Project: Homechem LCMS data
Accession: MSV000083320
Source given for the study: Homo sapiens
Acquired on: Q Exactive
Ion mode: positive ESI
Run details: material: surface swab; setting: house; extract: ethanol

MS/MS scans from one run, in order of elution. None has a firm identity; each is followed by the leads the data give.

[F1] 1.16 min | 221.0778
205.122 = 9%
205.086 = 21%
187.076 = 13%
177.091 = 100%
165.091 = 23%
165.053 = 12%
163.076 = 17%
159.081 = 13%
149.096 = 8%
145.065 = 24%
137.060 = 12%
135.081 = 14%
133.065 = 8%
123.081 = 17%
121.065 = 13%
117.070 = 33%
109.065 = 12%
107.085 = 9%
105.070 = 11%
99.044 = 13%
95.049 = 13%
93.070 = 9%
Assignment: Ion formula probably C10H14NaO4+. This ion alone may not settle the call.
Peak formulas, by exact mass: 165.053: C7H10NaO3+ (loss of C3H4O); 163.076: C10H11O2+ (loss of H3NaO2); 145.065: C10H9O+ (loss of H5NaO3); 137.060: C8H9O2+ (loss of C2H5NaO2); 133.065: C9H9O+ (loss of CH5NaO3); 121.065: C8H9O+; 117.070: C9H9+; 109.065: C7H9O+; 107.085: C8H11+; 105.070: C8H9+; 99.044: C5H7O2+; 95.049: C6H7O+; 93.070: C7H9+

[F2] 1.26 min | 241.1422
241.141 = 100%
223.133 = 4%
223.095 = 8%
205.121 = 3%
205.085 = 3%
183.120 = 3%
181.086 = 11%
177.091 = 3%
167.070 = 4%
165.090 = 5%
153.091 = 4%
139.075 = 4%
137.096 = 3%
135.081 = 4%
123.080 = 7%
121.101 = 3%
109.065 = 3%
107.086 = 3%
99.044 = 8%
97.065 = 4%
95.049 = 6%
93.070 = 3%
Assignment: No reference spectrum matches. No formula scored well. Precursor loses 2 H2O to 205.121. Small ions: 137.096 C9H13O+, 109.065 C7H9O+, 107.086 C8H11+, 99.044 C5H7O2+, 97.065 C6H9O+, 95.049 C6H7O+, 93.070 C7H9+.

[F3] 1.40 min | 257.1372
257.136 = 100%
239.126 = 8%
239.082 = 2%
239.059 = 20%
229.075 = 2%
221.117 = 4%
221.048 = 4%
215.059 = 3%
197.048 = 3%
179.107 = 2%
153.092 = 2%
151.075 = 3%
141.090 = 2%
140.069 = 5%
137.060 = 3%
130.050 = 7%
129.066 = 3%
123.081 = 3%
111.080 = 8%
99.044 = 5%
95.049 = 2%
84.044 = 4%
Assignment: Ion formula probably C11H22NaO5+. A better scan would help confirm this.
